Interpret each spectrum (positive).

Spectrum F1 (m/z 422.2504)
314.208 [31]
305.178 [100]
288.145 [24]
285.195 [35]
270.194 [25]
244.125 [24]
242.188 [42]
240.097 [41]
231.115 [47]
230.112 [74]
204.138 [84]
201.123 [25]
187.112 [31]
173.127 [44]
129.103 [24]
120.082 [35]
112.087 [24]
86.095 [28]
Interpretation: Losses from the precursor: C6H12O6 to 242.188. Small ions: 129.103 C6H13N2O+, 86.095 C5H12N+. Possible markers: 86.095 (leucine or isoleucine immonium). Formula: undetermined. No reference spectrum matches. tR 187 s.

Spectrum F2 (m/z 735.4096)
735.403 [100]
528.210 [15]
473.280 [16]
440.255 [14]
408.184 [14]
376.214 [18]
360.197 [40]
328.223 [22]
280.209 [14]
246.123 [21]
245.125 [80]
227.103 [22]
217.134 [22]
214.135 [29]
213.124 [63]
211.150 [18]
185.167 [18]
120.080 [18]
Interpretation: Ion C39H55N6O8+, likely [M+H]+ of C39H54N6O8; structure open. This scan alone may not settle the call. tR 209 s.
Peaks:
- m/z 735.403 C39H55N6O8+ precursor
- m/z 528.210 C25H30N5O8+
- m/z 408.184 C18H26N5O6+
- m/z 246.123 C13H16N3O2+
- m/z 217.134 C13H17N2O+
- m/z 213.124 C10H17N2O3+
- m/z 120.080 C8H10N+
Chance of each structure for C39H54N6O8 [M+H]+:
- CC(C)CC(N)C(=O)NC(C(=O)NC(Cc1ccc(O)cc1)C(=O)N1CCCC1C(=O)NC(Cc1ccccc1)C(=O)N1CCCC1C(=O)O)C(C)C: 0.27
- something else: 0.73

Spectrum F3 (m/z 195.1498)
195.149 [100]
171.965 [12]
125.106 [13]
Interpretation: Ion formula probably C11H19N2O+. This scan alone may not settle the call. tR 230 s.
Peaks:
- m/z 195.149 C11H19N2O+ precursor
- m/z 125.106 C7H13N2+ (loss of C4H6O)

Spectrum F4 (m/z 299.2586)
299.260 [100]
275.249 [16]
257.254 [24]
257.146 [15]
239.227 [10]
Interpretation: Ion formula probably C18H35O3+. This scan alone may not settle the call. tR 407 s.

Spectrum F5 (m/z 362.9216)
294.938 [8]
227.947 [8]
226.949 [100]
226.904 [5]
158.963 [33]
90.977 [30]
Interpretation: Reads as inorganic or metal-containing ion. tR 594 s.

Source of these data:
Organism or sample type: Staphylococcus aureus
Acquired on: maXis
Study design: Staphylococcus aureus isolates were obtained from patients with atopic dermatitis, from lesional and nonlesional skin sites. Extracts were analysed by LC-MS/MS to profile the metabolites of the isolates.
Preparation in this study: Extraction with 50/50 ethyl acetate/methanol, cleanup on Oasis HLB SPE cartridges (30 mg), LC-MS/MS on a maXis instrument.
Sample: clinical group: atopic dermatitis; material: bacterial isolate extract; extract: ethyl acetate/methanol 50/50, SPE Oasis HLB
Dataset: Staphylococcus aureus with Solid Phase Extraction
